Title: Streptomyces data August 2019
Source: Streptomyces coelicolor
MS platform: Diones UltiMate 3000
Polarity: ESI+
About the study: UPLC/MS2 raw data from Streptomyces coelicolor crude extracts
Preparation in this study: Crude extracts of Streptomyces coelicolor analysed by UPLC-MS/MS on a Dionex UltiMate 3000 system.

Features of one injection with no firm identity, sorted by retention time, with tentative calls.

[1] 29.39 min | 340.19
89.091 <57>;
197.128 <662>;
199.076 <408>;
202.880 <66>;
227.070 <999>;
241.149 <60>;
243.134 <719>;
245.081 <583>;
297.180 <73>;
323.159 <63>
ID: No confident match or formula.

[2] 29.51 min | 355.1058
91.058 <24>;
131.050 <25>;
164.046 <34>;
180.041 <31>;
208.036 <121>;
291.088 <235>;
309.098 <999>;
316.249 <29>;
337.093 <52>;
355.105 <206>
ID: Unassigned.

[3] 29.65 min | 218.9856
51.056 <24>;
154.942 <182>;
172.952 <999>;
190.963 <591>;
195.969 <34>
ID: Reads as inorganic or metal-containing ion.

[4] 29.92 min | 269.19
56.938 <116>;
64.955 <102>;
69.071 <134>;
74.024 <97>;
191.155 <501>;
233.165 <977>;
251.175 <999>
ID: By mass alone: 69.071 C5H9+.

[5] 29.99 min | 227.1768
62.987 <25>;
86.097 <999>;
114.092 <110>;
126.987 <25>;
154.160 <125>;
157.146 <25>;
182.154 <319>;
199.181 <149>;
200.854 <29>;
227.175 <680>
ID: By mass alone: 154.160 C10H20N+, 86.097 C5H12N+. Often a marker: 86.097 (leucine or isoleucine immonium); isomers are possible.

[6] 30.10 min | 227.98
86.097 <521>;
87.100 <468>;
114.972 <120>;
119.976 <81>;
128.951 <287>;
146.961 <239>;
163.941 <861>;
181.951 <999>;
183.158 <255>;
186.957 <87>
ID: Reads as inorganic or metal-containing ion.

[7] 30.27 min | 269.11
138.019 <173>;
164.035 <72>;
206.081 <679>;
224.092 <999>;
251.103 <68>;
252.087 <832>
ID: Unknown.

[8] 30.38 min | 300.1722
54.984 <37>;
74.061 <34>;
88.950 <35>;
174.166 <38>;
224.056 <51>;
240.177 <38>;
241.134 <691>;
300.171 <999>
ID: No confident match or formula.
